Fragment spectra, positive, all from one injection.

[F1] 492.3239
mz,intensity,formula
57.070,10,C4H9+
251.047,43,C12H12O4P+
252.050,3,
307.109,62,C16H20O4P+ (C12H27N lost)
308.112,6,
363.173,100,C20H28O4P+ (C8H19N lost)
364.176,11,
419.235,42,C24H36O4P+ (C4H11N lost)
420.239,6,
475.297,14,C28H44O4P+ (NH3 lost)
476.300,2,
Call: Tentatively bis(2,4-ditert-butylphenyl) hydrogen phosphate, CC(C)(C)c1ccc(OP(=O)(O)Oc2ccc(C(C)(C)C)cc2C(C)(C)C)c(C(C)(C)C)c1 (C28H43O4P, [M+NH4]+). Estimated probability 0.64. Elutes at 331 s.
Chance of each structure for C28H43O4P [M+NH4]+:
- bis(2,4-ditert-butylphenyl) hydrogen phosphate, CC(C)(C)c1ccc(OP(=O)(O)Oc2ccc(C(C)(C)C)cc2C(C)(C)C)c(C(C)(C)C)c1: 0.64
- bis(2,6-ditert-butylphenyl) hydrogen phosphate, CC(C)(C)c1cccc(C(C)(C)C)c1OP(=O)(O)Oc1c(C(C)(C)C)cccc1C(C)(C)C: 0.04
- bis(3,5-ditert-butylphenyl) hydrogen phosphate, CC(C)(C)c1cc(OP(=O)(O)Oc2cc(C(C)(C)C)cc(C(C)(C)C)c2)cc(C(C)(C)C)c1: 0.03
- not listed: 0.29

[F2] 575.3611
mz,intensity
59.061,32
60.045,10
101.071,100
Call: Fragments with one fitting formula: 101.071 C4H9N2O+, 60.045 C2H6NO+, 59.061 C2H7N2+. Elutes at 336 s.

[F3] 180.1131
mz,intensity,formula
111.968,29,
116.972,44,
121.076,25,C7H9N2+ (C2H5NO lost)
129.979,14,
135.092,18,C8H11N2+ (CH3NO lost)
138.102,41,C7H12N3+ (C2H2O lost)
139.027,12,
139.087,17,C7H11N2O+ (C2H3N lost)
139.098,17,
139.988,17,
162.103,18,C9H12N3+ (H2O lost)
163.087,25,C9H11N2O+ (NH3 lost)
164.082,21,C8H10N3O+ (CH4 lost)
180.113,100,C9H14N3O+ precursor
Call: Ion formula probably C9H14N3O+. A better scan would help confirm this. Estimated probability 0.73. Elutes at 345 s.

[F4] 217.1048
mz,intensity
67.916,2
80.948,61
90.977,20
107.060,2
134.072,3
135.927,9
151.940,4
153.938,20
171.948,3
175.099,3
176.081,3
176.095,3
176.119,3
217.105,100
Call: Reads as inorganic or metal-containing ion. Estimated probability 0.80. Elutes at 349 s.

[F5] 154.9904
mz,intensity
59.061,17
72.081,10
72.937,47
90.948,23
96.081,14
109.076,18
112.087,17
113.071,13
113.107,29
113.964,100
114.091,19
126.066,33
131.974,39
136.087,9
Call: Probably not a sample metabolite as such: iron adduct ion, FeC4H7N2O+. Estimated probability 0.93. Elutes at 338 s.

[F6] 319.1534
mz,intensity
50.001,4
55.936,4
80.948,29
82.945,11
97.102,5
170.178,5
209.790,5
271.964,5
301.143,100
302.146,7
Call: Neutral losses: H2O to 301.143. Tentative formulas, best first: C18H23O5+, score 0.93. The first would be C18H22O5 as [M+H]+. Under C18H23O5+: assigned ions: 301.143 C18H21O4+, 97.102 C7H13+. Elutes at 330 s.

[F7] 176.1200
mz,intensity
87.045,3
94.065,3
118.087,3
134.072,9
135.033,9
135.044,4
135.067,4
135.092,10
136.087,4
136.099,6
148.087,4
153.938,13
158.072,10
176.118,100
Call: Ion formula probably C10H14N3+. Elutes at 350 s.

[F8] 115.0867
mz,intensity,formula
56.050,27,C3H6N+ (C2H5NO lost)
59.061,33,C2H7N2+ (C3H4O lost)
60.045,8,C2H6NO+ (C3H5N lost)
62.024,5,
67.030,6,C3H3N2+ (C2H8O lost)
70.066,8,C4H8N+ (CH3NO lost)
71.029,100,
72.028,19,
72.081,26,C4H10N+ (HNCO lost)
73.076,81,C3H9N2+ (C2H2O lost)
74.060,13,C3H8NO+ (C2H3N lost)
80.035,21,
98.096,7,
115.087,8,C5H11N2O+ precursor
Call: Likely formula C5H10N2O ([M+H]+, ion C5H11N2O+). Estimated probability 0.88. Elutes at 347 s.
Chance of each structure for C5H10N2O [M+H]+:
- N-(1-aminopropylidene)acetamide, CCC(N)=NC(C)=O: 0.06
- N-ethanimidoyl-N-methylacetamide, CC(=N)N(C)C(C)=O: 0.05
- not listed: 0.89

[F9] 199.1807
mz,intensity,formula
59.061,5,C2H7N2+ (C9H16O lost)
69.070,7,C5H9+ (C6H14N2O lost)
74.097,100,C4H12N+ (C7H11NO lost)
80.948,56,
82.945,29,
100.076,34,C5H10NO+ (C6H13N lost)
111.117,4,
126.081,4,
128.951,5,
139.087,7,
141.139,4,C8H17N2+ (C3H6O lost)
158.155,8,C9H20NO+ (C2H3N lost)
170.178,4,
199.181,39,C11H23N2O+ precursor
Call: Likely formula C11H22N2O ([M+H]+, ion C11H23N2O+). Estimated probability 0.83. Elutes at 338 s.
Chance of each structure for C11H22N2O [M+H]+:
- 3-cyclohexyl-1,1-diethylurea, CCN(CC)C(=O)NC1CCCCC1: 0.34
- not listed: 0.66

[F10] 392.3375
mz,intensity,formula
57.070,21,C4H9+
71.086,19,C5H11+
73.029,100,C3H5O2+
82.946,2,
85.101,9,C6H13+
89.060,34,
133.086,8,
149.024,38,
150.027,10,
151.097,28,C6H15O4+
161.081,2,
167.034,3,
179.092,8,C7H15O5+
347.316,4,
Call: Likely formula C21H42O5 ([M+NH4]+, ion C21H46NO5+). Estimated probability 0.78. Elutes at 348 s.
Chance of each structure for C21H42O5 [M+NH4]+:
- CCCCCCCCCCCCCCOCCOCCOCCOC=O (in silico): 0.19
- not listed: 0.81

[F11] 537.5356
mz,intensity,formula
281.295,29,C18H37N2+
282.279,100,C18H36NO+
283.283,7,
299.305,24,C18H39N2O+
441.216,2,
497.279,14,
537.536,5,C34H69N2O2+ precursor
Call: [M+H]+ of C34H68N2O2; a weak lead is N-[2-(hexadecanoylamino)ethyl]hexadecanamide, CCCCCCCCCCCCCCCC(=O)NCCNC(=O)CCCCCCCCCCCCCCC or something close to it. Estimated probability 0.68. Elutes at 338 s.
Chance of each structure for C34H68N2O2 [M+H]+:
- N-[2-(hexadecanoylamino)ethyl]hexadecanamide, CCCCCCCCCCCCCCCC(=O)NCCNC(=O)CCCCCCCCCCCCCCC: 0.68
- not listed: 0.32

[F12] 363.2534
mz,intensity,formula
57.070,100,C4H9+
80.948,4,
82.945,9,
90.977,3,
99.117,3,
149.024,66,C8H5O3+
150.028,2,
151.096,2,
178.044,2,
184.889,14,
253.243,2,
Call: Ion formula probably C22H35O4+. Estimated probability 0.50. Elutes at 347 s.
Chance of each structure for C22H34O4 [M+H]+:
- Diisoheptyl phthalate, CC(C)CCCCOC(=O)c1ccccc1C(=O)OCCCCC(C)C: 0.24
- Diheptyl phthalate, CCCCCCCOC(=O)c1ccccc1C(=O)OCCCCCCC: 0.07
- not listed: 0.69

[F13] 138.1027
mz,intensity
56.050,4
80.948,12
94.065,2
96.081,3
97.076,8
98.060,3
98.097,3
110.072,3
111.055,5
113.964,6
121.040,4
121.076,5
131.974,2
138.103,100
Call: Ion formula probably C7H12N3+. Elutes at 339 s.

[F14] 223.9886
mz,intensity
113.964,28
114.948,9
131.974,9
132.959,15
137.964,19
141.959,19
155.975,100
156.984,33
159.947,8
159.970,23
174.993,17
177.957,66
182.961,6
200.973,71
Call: Reads as inorganic or metal-containing ion. Estimated probability 0.80. Elutes at 347 s.

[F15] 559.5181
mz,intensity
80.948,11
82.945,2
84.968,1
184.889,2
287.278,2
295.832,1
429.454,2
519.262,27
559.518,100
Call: Ion formula C34H68N2NaO2+; adduct and structure open. Another ion of the same compound would help confirm this. Elutes at 337 s.

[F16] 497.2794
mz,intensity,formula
57.070,2,C4H9+
73.029,3,C3H5O2+
80.948,7,
80.954,1,
88.084,1,
89.060,8,
161.098,2,
222.874,2,
234.113,2,C13H16NO3+
252.123,7,C13H18NO4+
301.132,2,
404.180,2,
441.217,22,C20H33N4O5S+ (C4H8 lost)
497.280,100,C24H41N4O5S+ precursor
Call: Tentatively Cc1c(C)c(S(=O)(=O)NC(N)=NCCCC(N)C(=O)OC(C)(C)C)c(C)c2c1OC(C)(C)CC2 (C24H40N4O5S, [M+H]+). A better scan would help confirm this. Estimated probability 0.53. Elutes at 332 s.
Chance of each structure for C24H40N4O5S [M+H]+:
- Cc1c(C)c(S(=O)(=O)NC(N)=NCCCC(N)C(=O)OC(C)(C)C)c(C)c2c1OC(C)(C)CC2: 0.53
- not listed: 0.47

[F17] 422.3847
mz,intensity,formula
57.070,30,C4H9+
59.050,3,
71.086,28,C5H11+
73.029,14,C3H5O2+
80.948,16,
82.945,3,
85.101,16,C6H13+
89.060,100,
107.070,9,C4H11O3+
133.086,37,
151.097,8,C6H15O4+
177.112,3,
195.123,55,C8H19O5+
405.359,11,C23H49O5+ (NH3 lost)
Call: [M+NH4]+ of C23H48O5; a weak lead is 2-[2-[2-(2-pentadecoxyethoxy)ethoxy]ethoxy]ethanol, CCCCCCCCCCCCCCCOCCOCCOCCOCCO or something close to it. Likely class: Organooxygen compounds. Estimated probability 0.70. Elutes at 340 s.
Chance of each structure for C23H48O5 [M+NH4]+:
- 2-[2-[2-(2-pentadecoxyethoxy)ethoxy]ethoxy]ethanol, CCCCCCCCCCCCCCCOCCOCCOCCOCCO: 0.70
- not listed: 0.30

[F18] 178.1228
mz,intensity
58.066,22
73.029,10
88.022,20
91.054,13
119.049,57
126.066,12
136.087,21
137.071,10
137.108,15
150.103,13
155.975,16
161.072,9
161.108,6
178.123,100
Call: Ion formula C11H16NO+; adduct and structure open. Elutes at 347 s.

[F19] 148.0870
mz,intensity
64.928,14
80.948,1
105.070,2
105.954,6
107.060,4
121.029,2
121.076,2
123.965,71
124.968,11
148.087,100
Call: Likely formula C8H9N3 ([M+H]+, ion C8H10N3+). Elutes at 335 s.

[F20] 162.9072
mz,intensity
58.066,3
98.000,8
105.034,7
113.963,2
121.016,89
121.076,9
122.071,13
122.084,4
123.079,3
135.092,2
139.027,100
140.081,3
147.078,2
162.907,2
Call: No annotation. Elutes at 341 s.

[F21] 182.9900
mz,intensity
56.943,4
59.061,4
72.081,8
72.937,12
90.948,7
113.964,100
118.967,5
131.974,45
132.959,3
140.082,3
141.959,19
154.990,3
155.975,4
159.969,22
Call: Reads as inorganic or metal-containing ion. A better scan would help confirm this. Estimated probability 0.78. Elutes at 348 s.

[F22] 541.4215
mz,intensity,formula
57.070,13,C4H9+
71.086,11,C5H11+
80.948,23,
101.071,10,C4H9N2O+
163.113,10,C11H15O+
165.129,8,
184.889,26,
190.124,24,C12H16NO+
192.139,34,C12H18NO+
236.129,12,C13H18NO3+
239.185,7,
264.123,100,C14H18NO4+
282.134,65,C14H20NO5+
416.988,7,
Call: Ion formula probably C30H57N2O6+. Another ion of the same compound would help confirm this. Estimated probability 0.63. Elutes at 342 s.

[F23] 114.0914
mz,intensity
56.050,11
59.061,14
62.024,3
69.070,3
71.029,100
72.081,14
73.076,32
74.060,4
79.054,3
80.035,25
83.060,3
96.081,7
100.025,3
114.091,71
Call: Ion formula probably C6H12NO+. Much of the strong signal is not assigned to this ion. Elutes at 348 s.

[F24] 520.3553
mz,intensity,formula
57.070,11,C4H9+
80.948,9,
82.945,3,
251.047,42,C12H12O4P+
252.050,2,
307.109,55,C16H20O4P+
308.114,5,
363.173,100,C20H28O4P+ (C10H23N lost)
364.177,13,
419.236,51,C24H36O4P+ (C6H15N lost)
420.239,4,
475.300,19,C28H44O4P+ (C2H7N lost)
476.302,4,
492.406,10,
Call: Tentatively bis(2,4-ditert-butylphenyl) ethyl phosphate, CCOP(=O)(Oc1ccc(C(C)(C)C)cc1C(C)(C)C)Oc1ccc(C(C)(C)C)cc1C(C)(C)C (C30H47O4P, [M+NH4]+). Estimated probability 0.66. Elutes at 337 s.
Chance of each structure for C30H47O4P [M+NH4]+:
- bis(2,4-ditert-butylphenyl) ethyl phosphate, CCOP(=O)(Oc1ccc(C(C)(C)C)cc1C(C)(C)C)Oc1ccc(C(C)(C)C)cc1C(C)(C)C: 0.66
- not listed: 0.34

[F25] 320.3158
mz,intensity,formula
59.050,49,C3H7O+
80.948,8,
89.060,30,
103.075,32,C5H11O2+
121.086,100,C5H13O3+ (C13H29N lost)
122.090,2,
184.889,6,
Call: [M+NH4]+ of C18H38O3; probably 1-[2-(2-methoxyethoxy)ethoxy]tridecane, CCCCCCCCCCCCCOCCOCCOC or a near isomer. Estimated probability 0.72. Elutes at 345 s.
Chance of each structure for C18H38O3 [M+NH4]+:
- 1-[2-(2-methoxyethoxy)ethoxy]tridecane, CCCCCCCCCCCCCOCCOCCOC: 0.72
- not listed: 0.28

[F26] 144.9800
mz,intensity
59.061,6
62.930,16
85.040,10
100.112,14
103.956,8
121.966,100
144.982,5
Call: Reads as inorganic or metal-containing ion. A better scan would help confirm this. Estimated probability 0.78. Elutes at 347 s.

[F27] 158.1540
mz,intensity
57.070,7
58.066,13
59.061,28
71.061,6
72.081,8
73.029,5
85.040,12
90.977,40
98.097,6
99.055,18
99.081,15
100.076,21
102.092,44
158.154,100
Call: Ion formula C9H20NO+; adduct and structure open. Elutes at 349 s.

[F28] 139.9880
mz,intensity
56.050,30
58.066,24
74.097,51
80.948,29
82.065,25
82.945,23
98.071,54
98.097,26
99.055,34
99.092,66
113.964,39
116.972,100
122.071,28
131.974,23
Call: Reads as inorganic or metal-containing ion. A better scan would help confirm this. Estimated probability 0.78. Elutes at 333 s.

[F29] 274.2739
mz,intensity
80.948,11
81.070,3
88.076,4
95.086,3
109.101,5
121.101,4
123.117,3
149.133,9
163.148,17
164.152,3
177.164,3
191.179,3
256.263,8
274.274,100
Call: Ion formula probably C16H36NO2+. Elutes at 334 s.

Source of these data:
Source given for the study: environmental samples
MS platform: Q Exactive
Preparation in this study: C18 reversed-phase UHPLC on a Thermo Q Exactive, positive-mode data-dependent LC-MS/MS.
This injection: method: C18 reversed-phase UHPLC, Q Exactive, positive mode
Project: EMP 500 Metabolomics
